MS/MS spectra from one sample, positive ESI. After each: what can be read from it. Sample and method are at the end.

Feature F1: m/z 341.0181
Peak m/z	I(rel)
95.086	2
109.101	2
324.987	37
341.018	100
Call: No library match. Ranked ion formulas (unconfirmed): C10H15O9P2+ 0.52. The first would be C10H14O9P2 as [M+H]+. Under C10H15O9P2+: assigned ions: 324.987 C9H11O9P2+, 109.101 C8H13+, 95.086 C7H11+. Observed at 1894 s.

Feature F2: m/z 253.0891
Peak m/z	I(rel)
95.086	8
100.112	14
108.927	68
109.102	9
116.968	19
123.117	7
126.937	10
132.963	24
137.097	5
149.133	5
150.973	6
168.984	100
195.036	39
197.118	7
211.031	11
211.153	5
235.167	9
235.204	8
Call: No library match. No confident formula. Low-mass fragments fit 149.133 C11H17+, 123.117 C9H15+, 109.102 C8H13+, 95.086 C7H11+. Observed at 1918 s.

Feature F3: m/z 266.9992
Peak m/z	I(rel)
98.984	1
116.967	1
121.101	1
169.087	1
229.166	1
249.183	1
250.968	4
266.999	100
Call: Reads as inorganic or metal-containing ion. A better scan would help confirm this. Observed at 1882 s.

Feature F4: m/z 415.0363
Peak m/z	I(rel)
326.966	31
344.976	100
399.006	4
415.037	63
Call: Reads as inorganic or metal-containing ion. Observed at 1877 s.

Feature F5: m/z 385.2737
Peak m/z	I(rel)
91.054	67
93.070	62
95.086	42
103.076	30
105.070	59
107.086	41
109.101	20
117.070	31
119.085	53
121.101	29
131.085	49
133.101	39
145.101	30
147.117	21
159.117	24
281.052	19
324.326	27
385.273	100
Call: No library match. No confident formula. Low-mass fragments fit 159.117 C12H15+, 147.117 C11H15+, 145.101 C11H13+, 133.101 C10H13+, 131.085 C10H11+, 121.101 C9H13+, 119.085 C9H11+, 117.070 C9H9+, 109.101 C8H13+, 107.086 C8H11+, 105.070 C8H9+, 103.076 C5H11O2+, 95.086 C7H11+, 93.070 C7H9+, 91.054 C7H7+. Observed at 1856 s.

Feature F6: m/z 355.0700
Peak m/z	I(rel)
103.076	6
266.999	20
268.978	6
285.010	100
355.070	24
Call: Reads as siloxane background ion. Observed at 1884 s.

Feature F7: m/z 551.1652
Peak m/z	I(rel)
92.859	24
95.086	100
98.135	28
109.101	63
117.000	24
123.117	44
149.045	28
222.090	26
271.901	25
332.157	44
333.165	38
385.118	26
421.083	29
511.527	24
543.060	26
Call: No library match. Ranked ion formulas (unconfirmed): C28H27N2O10+ 0.11. Low-mass fragments fit 123.117 C9H15+, 109.101 C8H13+, 95.086 C7H11+. Observed at 1906 s.

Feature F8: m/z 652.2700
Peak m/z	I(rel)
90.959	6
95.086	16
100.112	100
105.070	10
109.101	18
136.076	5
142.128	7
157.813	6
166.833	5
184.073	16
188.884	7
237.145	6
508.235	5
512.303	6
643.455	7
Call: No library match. No confident formula. Low-mass fragments fit 136.076 C8H10NO+, 109.101 C8H13+, 105.070 C8H9+, 100.112 C6H14N+, 95.086 C7H11+. Observed at 1898 s.

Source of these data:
Species: Mus musculus
Acquired on: LTQ Orbitrap Velos
Material: lung
Time: 7 days
Method: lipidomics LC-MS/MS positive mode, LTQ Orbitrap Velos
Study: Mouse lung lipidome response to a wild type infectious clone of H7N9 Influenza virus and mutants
